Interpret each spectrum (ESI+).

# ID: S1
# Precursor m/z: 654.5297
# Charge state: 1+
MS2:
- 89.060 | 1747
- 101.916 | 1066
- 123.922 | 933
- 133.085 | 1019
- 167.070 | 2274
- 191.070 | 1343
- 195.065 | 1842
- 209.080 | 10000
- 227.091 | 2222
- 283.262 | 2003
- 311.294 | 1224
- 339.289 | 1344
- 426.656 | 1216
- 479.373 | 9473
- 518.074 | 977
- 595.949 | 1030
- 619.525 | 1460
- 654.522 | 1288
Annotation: By mass alone: 89.060 C4H9O2+. Possible markers: 89.060 (polyethylene glycol unit). No formula scored well. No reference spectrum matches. Retention 7.4 min. Energy setting: 35.

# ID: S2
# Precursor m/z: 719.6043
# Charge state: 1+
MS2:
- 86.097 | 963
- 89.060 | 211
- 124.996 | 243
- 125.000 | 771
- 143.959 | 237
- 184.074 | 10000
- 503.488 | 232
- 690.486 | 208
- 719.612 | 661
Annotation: C40H84N2O6P+; most likely C40H83N2O6P as [M+H]+. No structure assigned. Retention 7.3 min. Energy setting: 35.
Peaks:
- m/z 86.097 C5H12N+
- m/z 125.000 C2H6O4P+
- m/z 184.074 C12H10NO+
- m/z 719.612 C40H84N2O6P+ (precursor)

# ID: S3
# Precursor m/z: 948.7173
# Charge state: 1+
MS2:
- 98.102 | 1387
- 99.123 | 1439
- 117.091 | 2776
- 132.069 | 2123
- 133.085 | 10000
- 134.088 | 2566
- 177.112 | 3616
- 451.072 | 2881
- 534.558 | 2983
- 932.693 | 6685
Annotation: By mass alone: 117.091 C6H13O2+. No formula scored well. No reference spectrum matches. Retention 7.4 min. Energy setting: 35.

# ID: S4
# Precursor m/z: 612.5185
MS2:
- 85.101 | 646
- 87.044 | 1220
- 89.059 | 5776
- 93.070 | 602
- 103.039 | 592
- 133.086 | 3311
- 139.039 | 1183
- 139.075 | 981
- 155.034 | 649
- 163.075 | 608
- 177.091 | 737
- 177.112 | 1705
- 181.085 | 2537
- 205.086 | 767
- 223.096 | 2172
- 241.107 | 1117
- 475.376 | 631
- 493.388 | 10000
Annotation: By mass alone: 155.034 C7H7O4+, 139.075 C8H11O2+, 139.039 C7H7O3+, 103.039 C4H7O3+, 93.070 C7H9+, 89.059 C4H9O2+, 87.044 C4H7O2+, 85.101 C6H13+. Possible markers: 89.059 (polyethylene glycol unit). No formula scored well. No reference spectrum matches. The spectrum may be mixed. Retention 7.4 min. Energy setting: 35.

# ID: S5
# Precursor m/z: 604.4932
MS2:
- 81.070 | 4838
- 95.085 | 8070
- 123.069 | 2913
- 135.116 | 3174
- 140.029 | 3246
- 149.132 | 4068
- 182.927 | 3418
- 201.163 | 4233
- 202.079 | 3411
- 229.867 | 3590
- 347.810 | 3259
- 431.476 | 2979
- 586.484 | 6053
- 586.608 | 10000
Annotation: Tentative composition C37H66NO5+. The spectrum may be mixed. Retention 7.3 min. Energy setting: 35.

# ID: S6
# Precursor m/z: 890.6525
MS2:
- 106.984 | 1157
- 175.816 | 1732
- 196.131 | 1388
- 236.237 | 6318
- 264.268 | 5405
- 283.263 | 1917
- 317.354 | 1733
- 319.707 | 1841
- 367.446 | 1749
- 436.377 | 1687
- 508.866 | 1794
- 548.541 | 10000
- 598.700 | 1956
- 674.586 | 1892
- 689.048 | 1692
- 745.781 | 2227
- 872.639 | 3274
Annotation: Composition C48H92NO13+; not identified further. This scan alone may not settle the call. Retention 7.4 min. Energy setting: 35.

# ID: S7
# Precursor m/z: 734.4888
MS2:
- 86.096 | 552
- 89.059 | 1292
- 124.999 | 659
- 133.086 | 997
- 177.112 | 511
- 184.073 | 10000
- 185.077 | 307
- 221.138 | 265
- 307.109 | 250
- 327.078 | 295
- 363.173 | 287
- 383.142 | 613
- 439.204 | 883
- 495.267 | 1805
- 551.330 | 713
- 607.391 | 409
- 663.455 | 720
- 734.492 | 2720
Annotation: By mass alone: 89.059 C4H9O2+, 86.096 C5H12N+. No formula scored well. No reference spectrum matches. The spectrum may be mixed. Retention 7.4 min. Energy setting: 35.

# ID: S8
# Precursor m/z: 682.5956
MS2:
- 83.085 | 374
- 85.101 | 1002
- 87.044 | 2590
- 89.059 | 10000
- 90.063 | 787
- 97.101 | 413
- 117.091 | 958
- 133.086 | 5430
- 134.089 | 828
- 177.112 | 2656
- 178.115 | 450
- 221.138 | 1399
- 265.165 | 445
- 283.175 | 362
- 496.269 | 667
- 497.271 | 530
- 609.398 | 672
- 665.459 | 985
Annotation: Tentative composition C41H80NO6+. The spectrum may be mixed. Retention 7.3 min. Energy setting: 35.
Peaks:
- m/z 85.101 C6H13+
- m/z 87.044 C4H7O2+
- m/z 97.101 C7H13+
- m/z 117.091 C6H13O2+

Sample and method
Organism or sample type: Homo sapiens
MS platform: Obitrap ID-X Tribrid
Study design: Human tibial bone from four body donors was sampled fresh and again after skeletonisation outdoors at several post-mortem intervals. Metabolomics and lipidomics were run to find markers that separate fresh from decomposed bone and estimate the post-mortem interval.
Clinical group: deceased body donor
Decomposition stage: Skeletonised
Method: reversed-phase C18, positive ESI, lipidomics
Material: tibial bone
Time: 219 days post-mortem
Study: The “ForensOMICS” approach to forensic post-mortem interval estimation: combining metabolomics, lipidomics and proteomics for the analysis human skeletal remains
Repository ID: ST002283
